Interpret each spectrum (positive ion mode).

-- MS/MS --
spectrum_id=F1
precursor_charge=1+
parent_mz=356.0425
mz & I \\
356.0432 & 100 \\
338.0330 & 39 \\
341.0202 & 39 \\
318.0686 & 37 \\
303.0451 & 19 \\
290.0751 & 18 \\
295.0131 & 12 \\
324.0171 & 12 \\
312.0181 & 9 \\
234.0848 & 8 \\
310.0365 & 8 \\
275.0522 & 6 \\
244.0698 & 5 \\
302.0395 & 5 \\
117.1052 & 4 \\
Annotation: Precursor loses CH4O to 324.0171, CH2O2 to 310.0365. Observed at 6.6 min.

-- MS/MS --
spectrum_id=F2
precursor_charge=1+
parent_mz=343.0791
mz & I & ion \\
203.0701 & 100 & C12H11O3+ \\
117.0698 & 75 & C9H9+ \\
311.0523 & 22 & C15H12NaO6+ (loss of CH4O) \\
185.0597 & 16 & C12H9O2+ \\
343.0789 & 14 & C16H16NaO7+ precursor \\
123.8695 & 5 &  \\
196.2312 & 5 &  \\
Annotation: Tentative composition C16H16NaO7+. Confidence 0.50. Observed at 6.5 min.

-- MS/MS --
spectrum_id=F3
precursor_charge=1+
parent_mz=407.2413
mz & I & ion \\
291.1567 & 100 & C15H24NaO4+ \\
407.2404 & 45 & C21H36NaO6+ precursor \\
273.1466 & 19 & C15H22NaO3+ \\
185.1324 & 6 & C14H17+ \\
116.9924 & 3 &  \\
Annotation: [M+Na]+ of C21H36O6; best candidate, uncertain: CCCCCC(=O)OC1C=C(CO)C(O)(CO)C2(C)C(O)CCC(C)(C)C12. Confidence 0.65. Observed at 7.7 min.
Ranked candidates for C21H36O6 [M+Na]+: CCCCCC(=O)OC1C=C(CO)C(O)(CO)C2(C)C(O)CCC(C)(C)C12, p=0.65; other, p=0.35

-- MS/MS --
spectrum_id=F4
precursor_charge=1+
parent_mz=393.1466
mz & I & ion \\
305.1310 & 100 & C18H22ClO2+ (loss of C3H4O3) \\
304.1277 & 17 &  \\
393.1471 & 14 & C21H26ClO5+ precursor \\
351.1366 & 10 & C19H24ClO4+ (loss of C2H2O) \\
235.0528 & 9 & C13H12ClO2+ \\
234.0481 & 8 &  \\
308.1181 & 5 &  \\
313.1628 & 3 &  \\
248.0620 & 2 &  \\
333.1264 & 2 &  \\
249.0675 & 2 &  \\
Annotation: C21H26ClO5+; most likely C21H25ClO5 as [M+H]+. No structure assigned. Confidence 0.73. Observed at 9.8 min.
Ranked candidates for C21H25ClO5 [M+H]+: CCC(C)C=C(C)C=CC1=CC2=C(Cl)C(=O)C(C)(OC(C)=O)C(=O)C2CO1, p=0.25; other, p=0.75

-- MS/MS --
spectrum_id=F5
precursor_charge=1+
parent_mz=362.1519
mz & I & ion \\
302.1307 & 100 & C18H21ClNO+ (loss of C2H4O2) \\
362.1520 & 58 & C20H25ClNO3+ precursor \\
331.1335 & 16 & C19H22ClNO2+• \\
232.0525 & 13 & C13H11ClNO+ \\
294.1497 & 6 & C19H20NO2+ (loss of CH5ClO) \\
326.1755 & 5 & C20H24NO3+ (loss of HCl) \\
260.0472 & 5 & C14H11ClNO2+ \\
231.0453 & 4 &  \\
332.1413 & 4 &  \\
109.1013 & 2 &  \\
246.0682 & 2 &  \\
233.0601 & 2 &  \\
Annotation: Tentative composition C20H25ClNO3+. Confidence 0.58. Observed at 9.2 min.

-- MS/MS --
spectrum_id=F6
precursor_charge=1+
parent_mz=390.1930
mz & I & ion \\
198.1279 & 100 & C14H16N+ \\
193.0719 & 61 & C8H9N4O2+ \\
205.0721 & 59 & C9H9N4O2+ \\
390.1916 & 37 & C22H24N5O2+ precursor \\
130.0653 & 34 & C9H8N+ \\
177.0774 & 27 & C8H9N4O+ \\
322.1286 & 21 & C17H16N5O2+ (*C12CC3C(O)=NC(=Cc4cnc[nH]4)C(=O)N3C1Nc1ccccc12) \\
191.0563 & 14 & C8H7N4O2+ \\
163.0618 & 8 & C7H7N4O+ \\
320.1137 & 7 & C17H14N5O2+ (*C12CC3C(O)=NC(=Cc4cnc[nH]4)C(=O)N3C1Nc1ccccc12) \\
334.1308 & 6 & C18H16N5O2+ (loss of C4H8) \\
69.0701 & 5 & C5H9+ (*C(C)(C)C=C) \\
304.1167 & 4 &  \\
183.1043 & 4 &  \\
73.0438 & 3 &  \\
81.1076 & 3 &  \\
Annotation: Likely Roquefortine C, C=CC(C)(C)C12CC3C(O)=NC(=Cc4cnc[nH]4)C(=O)N3C1Nc1ccccc12 (C22H23N5O2, [M+H]+). Confidence 0.79. Observed at 6.5 min.
Ranked candidates for C22H23N5O2 [M+H]+: Roquefortine C, C=CC(C)(C)C12CC3C(O)=NC(=Cc4cnc[nH]4)C(=O)N3C1Nc1ccccc12, p=0.79; CC(C)=CCn1cc(CC2NC(=O)C(=Cc3cnc[nH]3)NC2=O)c2ccccc21, p=0.05; other, p=0.16

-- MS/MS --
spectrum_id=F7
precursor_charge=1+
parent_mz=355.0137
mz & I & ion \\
339.9909 & 100 & C15H10Cl2O5+• \\
355.0142 & 82 & C16H13Cl2O5+ precursor \\
320.0436 & 20 & C16H13ClO5+• \\
249.8446 & 7 &  \\
263.1196 & 6 &  \\
118.9598 & 6 &  \\
80.0525 & 6 &  \\
102.1419 & 6 &  \\
63.0658 & 5 &  \\
113.1550 & 5 &  \\
Annotation: Tentative composition C16H13Cl2O5+. May be an in-source fragment. Confidence 0.72. Observed at 8.3 min.

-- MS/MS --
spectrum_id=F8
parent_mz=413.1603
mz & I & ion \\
227.1255 & 100 &  \\
342.1091 & 34 & C19H18O6+• \\
165.0546 & 25 & C9H9O3+ \\
181.0859 & 19 & C10H13O3+ \\
395.1501 & 18 & C23H23O6+ (loss of H2O) \\
364.1310 & 18 & C22H20O5+• \\
209.1146 & 14 &  \\
327.0864 & 13 & C18H15O6+ (loss of C5H10O) \\
215.0702 & 11 & C13H11O3+ \\
349.1072 & 9 & C21H17O5+ (loss of C2H8O2) \\
231.1019 & 7 & C14H15O3+ \\
166.0625 & 7 &  \\
261.1122 & 6 & C15H17O4+ \\
312.0987 & 6 &  \\
299.0922 & 6 & C17H15O5+ \\
217.0851 & 5 & C13H13O3+ \\
352.1328 & 5 &  \\
380.1280 & 5 &  \\
187.0754 & 5 & C12H11O2+ \\
355.1163 & 4 & C20H19O6+ (loss of C3H6O) \\
301.1423 & 4 & C18H21O4+ \\
333.1122 & 4 &  \\
365.1032 & 3 &  \\
368.1244 & 3 &  \\
353.2311 & 3 &  \\
179.0694 & 3 &  \\
321.1087 & 3 &  \\
166.8184 & 3 &  \\
114.9377 & 3 &  \\
60.0427 & 3 &  \\
79.9989 & 2 &  \\
Annotation: Tentative composition C23H25O7+. Confidence 0.66. Observed at 8.6 min.
Ranked candidates for C23H26O8 [M+H-H2O]+: Sesartemin, COc1cc(C2OCC3C(c4cc(OC)c5c(c4)OCO5)OCC23)cc(OC)c1OC, p=0.30; other, p=0.70

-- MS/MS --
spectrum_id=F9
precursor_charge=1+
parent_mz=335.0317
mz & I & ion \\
335.0316 & 100 & C16H12ClO6+ precursor \\
292.0132 & 55 & C14H9ClO5+• \\
307.0367 & 44 & C15H12ClO5+ (loss of CO) \\
275.0107 & 13 & C14H8ClO4+ (loss of C2H4O2) \\
264.0184 & 9 & C13H9ClO4+• \\
279.0417 & 8 & C14H12ClO4+ (loss of C2O2) \\
247.0159 & 8 & C13H8ClO3+ (loss of C3H4O3) \\
320.0084 & 7 & C15H9ClO6+• \\
265.0261 & 7 & C13H10ClO4+ (loss of C3H2O2) \\
272.0677 & 6 & C15H12O5+• \\
276.0185 & 5 &  \\
317.0214 & 5 & C16H10ClO5+ (loss of H2O) \\
303.0053 & 4 & C15H8ClO5+ (loss of CH4O) \\
219.0210 & 4 & C12H8ClO2+ \\
248.0233 & 4 &  \\
243.0648 & 4 & C14H11O4+ (loss of C2HClO2) \\
261.0309 & 3 & C14H10ClO3+ (loss of C2H2O3) \\
301.9981 & 3 &  \\
300.0623 & 3 &  \\
274.0028 & 3 &  \\
246.0075 & 3 &  \\
257.0445 & 2 & C14H9O5+ (loss of C2H3ClO) \\
250.0029 & 2 &  \\
251.0468 & 2 & C13H12ClO3+ (loss of C3O3) \\
289.0255 & 2 & C15H10ClO4+ (loss of CH2O2) \\
260.9962 & 2 &  \\
236.0240 & 2 &  \\
259.9873 & 2 &  \\
271.0592 & 2 &  \\
248.9950 & 2 &  \\
291.0422 & 2 &  \\
309.0522 & 2 &  \\
229.0043 & 2 &  \\
244.0725 & 2 &  \\
229.0499 & 2 &  \\
213.0550 & 2 &  \\
Annotation: C16H12ClO6+; most likely C16H11ClO6 as [M+H]+. No structure assigned. Confidence 0.77. Observed at 6.5 min.

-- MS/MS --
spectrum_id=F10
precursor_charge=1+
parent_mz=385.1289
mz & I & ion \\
327.0867 & 100 & C18H15O6+ (loss of C3H6O) \\
301.0711 & 40 & C16H13O6+ (loss of C5H8O) \\
385.1264 & 26 & C21H21O7+ precursor \\
312.0633 & 25 & C17H12O6+• \\
315.0861 & 17 & C17H15O6+ (loss of C4H6O) \\
367.1154 & 5 &  \\
294.0511 & 5 &  \\
286.0486 & 4 &  \\
297.0412 & 3 &  \\
359.1810 & 3 &  \\
73.1024 & 3 &  \\
71.0497 & 3 &  \\
133.9413 & 3 &  \\
Annotation: Likely COc1c2c(c(O)c3c(=O)c4c(OC)cccc4oc13)C1CCCC(C)(O2)O1 or a close isomer (C21H20O7, [M+H]+). Confidence 0.70. Observed at 7.8 min.
Ranked candidates for C21H20O7 [M+H]+: COc1c2c(c(O)c3c(=O)c4c(OC)cccc4oc13)C1CCCC(C)(O2)O1, p=0.11; COc1ccc2oc3cc4c(c(O)c3c(=O)c2c1OC)C1CCCC(C)(O4)O1 (in silico), p=0.04; other, p=0.85

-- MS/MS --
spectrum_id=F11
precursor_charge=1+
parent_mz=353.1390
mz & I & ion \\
135.0441 & 100 & C8H7O2+ \\
304.1102 & 38 & C20H16O3+• \\
201.0905 & 35 & C13H13O2+ \\
335.1273 & 34 & C21H19O4+ (loss of H2O) \\
283.0959 & 33 & C17H15O4+ (loss of C4H6O) \\
151.0754 & 30 & C9H11O2+ \\
252.0779 & 24 & C16H12O3+• \\
231.1013 & 23 & C14H15O3+ \\
268.0738 & 19 & C16H12O4+• \\
353.1384 & 19 & C21H21O5+ precursor \\
282.0889 & 17 & C17H14O4+• \\
305.1176 & 16 & C20H17O3+ (loss of CH4O2) \\
303.1017 & 14 & C20H15O3+ (loss of CH6O2) \\
323.1270 & 14 & C20H19O4+ (loss of CH2O) \\
173.0600 & 13 & C11H9O2+ \\
320.1045 & 12 & C20H16O4+• \\
203.1069 & 11 & C13H15O2+ \\
308.1036 & 10 & C19H16O4+• \\
277.1218 & 10 & C19H17O2+ (loss of C2H4O3) \\
289.0864 & 10 & C19H13O3+ (loss of C2H8O2) \\
188.0830 & 9 &  \\
305.0821 & 8 &  \\
261.0909 & 7 & C18H13O2+ (loss of C3H8O3) \\
175.0390 & 7 & C10H7O3+ \\
295.0961 & 7 & C18H15O4+ (loss of C3H6O) \\
262.0981 & 6 &  \\
273.0905 & 6 & C19H13O2+ (loss of C2H8O3) \\
191.0713 & 5 &  \\
136.0520 & 5 &  \\
187.0753 & 5 & C12H11O2+ \\
189.0910 & 4 & C12H13O2+ \\
291.1010 & 4 & C19H15O3+ (loss of C2H6O2) \\
129.0700 & 4 & C10H9+ \\
278.2922 & 4 &  \\
348.2348 & 4 &  \\
137.9230 & 3 &  \\
Annotation: Tentatively Planinin, COc1ccc(C2OCC3C(c4ccc5c(c4)OCO5)OCC23)cc1OC or a related isomer (C21H22O6, [M+H-H2O]+). Confidence 0.51. Observed at 8.2 min.
Ranked candidates for C21H22O6 [M+H-H2O]+: Planinin, COc1ccc(C2OCC3C(c4ccc5c(c4)OCO5)OCC23)cc1OC, p=0.40; other, p=0.60

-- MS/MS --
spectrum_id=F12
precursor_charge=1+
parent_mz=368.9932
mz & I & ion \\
368.9930 & 100 & C16H11Cl2O6+ precursor \\
237.0394 & 42 & C11H9O6+ \\
219.0289 & 36 & C11H7O5+ \\
277.0264 & 21 & C14H10ClO4+ (loss of C2HClO2) \\
151.0390 & 11 & C8H7O3+ \\
305.0220 & 6 & C15H10ClO5+ (loss of CHClO) \\
86.9997 & 4 & C4H4Cl+ \\
333.0157 & 3 & C16H10ClO6+ (loss of HCl) \\
325.0038 & 3 & C15H11Cl2O4+ (loss of CO2) \\
241.0488 & 3 & C14H9O4+ \\
289.0252 & 1 &  \\
306.0284 & 1 &  \\
150.8853 & 1 &  \\
54.8938 & 1 &  \\
Annotation: C16H11Cl2O6+; most likely C16H10Cl2O6 as [M+H]+. No structure assigned. Confidence 0.75. Observed at 9.0 min.

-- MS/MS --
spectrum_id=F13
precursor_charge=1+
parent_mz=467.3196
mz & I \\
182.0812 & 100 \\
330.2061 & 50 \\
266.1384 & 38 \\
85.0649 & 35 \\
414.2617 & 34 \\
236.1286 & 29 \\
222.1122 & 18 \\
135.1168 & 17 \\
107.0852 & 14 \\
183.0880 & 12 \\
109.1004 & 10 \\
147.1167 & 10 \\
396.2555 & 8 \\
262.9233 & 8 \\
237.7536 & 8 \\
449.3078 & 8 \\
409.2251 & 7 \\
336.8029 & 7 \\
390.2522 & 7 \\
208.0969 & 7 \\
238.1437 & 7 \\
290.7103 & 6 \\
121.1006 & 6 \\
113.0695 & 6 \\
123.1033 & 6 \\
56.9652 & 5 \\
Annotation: By mass alone: 147.1167 C11H15+, 135.1168 C10H15+, 121.1006 C9H13+, 107.0852 C8H11+, 85.0649 C5H9O+. Observed at 9.7 min.

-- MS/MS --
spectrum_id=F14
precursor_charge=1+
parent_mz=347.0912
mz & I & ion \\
145.0649 & 100 & C10H9O+ \\
146.0727 & 65 &  \\
117.0700 & 40 & C9H9+ \\
347.0924 & 26 & C21H15O5+ precursor \\
203.0338 & 26 & C11H7O4+ \\
118.0779 & 13 &  \\
115.0545 & 5 & C9H7+ \\
131.0486 & 5 & C9H7O+ \\
192.9011 & 5 &  \\
140.0337 & 5 &  \\
194.0639 & 5 &  \\
218.2610 & 5 &  \\
163.1673 & 4 &  \\
53.0051 & 4 &  \\
Annotation: Tentative composition C21H15O5+. Confidence 0.77. Observed at 6.6 min.

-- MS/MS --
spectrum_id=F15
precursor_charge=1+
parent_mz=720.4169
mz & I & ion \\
336.3265 & 100 & C22H42NO+ \\
318.3153 & 59 & C22H40N+ \\
74.0604 & 43 & C3H8NO+ \\
159.0289 & 40 & C6H7O5+ \\
69.0702 & 32 & C5H9+ \\
81.0699 & 25 & C6H9+ \\
95.0855 & 25 & C7H11+ \\
354.3367 & 21 & C22H44NO2+ \\
173.0448 & 18 & C7H9O5+ \\
109.1012 & 17 & C8H13+ \\
97.1013 & 16 & C7H13+ \\
70.0655 & 14 & C4H8N+ \\
107.0856 & 12 & C8H11+ \\
57.0704 & 12 & C4H9+ \\
93.0700 & 11 & C7H9+ \\
85.1011 & 10 & C6H13+ \\
121.1010 & 9 & C9H13+ \\
83.0857 & 7 & C6H11+ \\
149.1324 & 7 & C11H17+ \\
57.0341 & 7 & C3H5O+ \\
135.1169 & 7 & C10H15+ \\
133.1012 & 7 & C10H13+ \\
67.0545 & 7 & C5H7+ \\
111.1171 & 6 & C8H15+ \\
720.4161 & 6 & C35H62NO14+ precursor \\
55.0551 & 6 & C4H7+ \\
56.0501 & 5 & C3H6N+ \\
175.1492 & 5 &  \\
208.2062 & 5 & C14H26N+ \\
79.0546 & 5 & C6H7+ \\
455.5546 & 5 &  \\
123.1167 & 5 & C9H15+ \\
412.1155 & 5 &  \\
320.9424 & 4 &  \\
Annotation: C35H62NO14+; most likely C35H61NO14 as [M+H]+. No structure assigned. Confidence 0.76. Observed at 8.0 min.
Ranked candidates for C35H61NO14 [M+H]+: CCCCC(C)C(OC(=O)CC(CC(=O)O)C(=O)O)C(CC(C)CCCCCCC(O)CC(O)C(C)N)OC(=O)CC(CC(=O)O)C(=O)OC, p=0.16; CCCCC(C)C(OC(=O)CC(CC(=O)O)C(=O)O)C(CC(C)CCCCCCCCC(O)C(O)C(C)N)OC(=O)CC(CC(=O)O)C(=O)O (in silico), p=0.03; other, p=0.81

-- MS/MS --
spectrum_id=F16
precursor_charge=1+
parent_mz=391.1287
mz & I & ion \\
211.0602 & 100 & C10H11O5+ \\
213.0653 & 98 & C12H9N2O2+ \\
212.0635 & 90 &  \\
359.1028 & 78 & C21H15N2O4+ (loss of CH4O) \\
69.0339 & 29 & C4H5O+ \\
331.1082 & 25 & C20H15N2O3+ (loss of C2H4O2) \\
137.0597 & 15 & C8H9O2+ \\
165.0545 & 11 & C9H9O3+ \\
109.0648 & 11 & C7H9O+ \\
70.0372 & 10 &  \\
166.0578 & 8 &  \\
167.0602 & 7 & C11H7N2+ \\
358.0984 & 7 &  \\
301.0593 & 6 &  \\
138.0631 & 6 &  \\
330.1034 & 6 &  \\
391.1292 & 5 & C22H19N2O5+ precursor \\
357.0977 & 4 &  \\
105.0335 & 4 & C7H5O+ \\
139.0653 & 4 &  \\
110.0683 & 4 &  \\
91.0543 & 4 &  \\
315.1133 & 3 &  \\
95.0493 & 3 &  \\
270.0848 & 3 &  \\
97.0649 & 3 &  \\
92.0575 & 2 &  \\
106.0369 & 2 &  \\
133.0284 & 2 &  \\
300.0593 & 2 &  \\
149.0235 & 2 &  \\
Annotation: Tentative composition C22H19N2O5+. Confidence 0.56. Observed at 7.3 min.

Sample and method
Mass spectrometer: Q Exactive
Preparation in this study: Natural product library plates analysed by LC-MS/MS, Q Exactive, positive ionisation mode.
Material: natural product library plate
Method: Q Exactive, positive mode
Study: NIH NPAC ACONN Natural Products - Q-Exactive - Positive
Tags: Natural Products
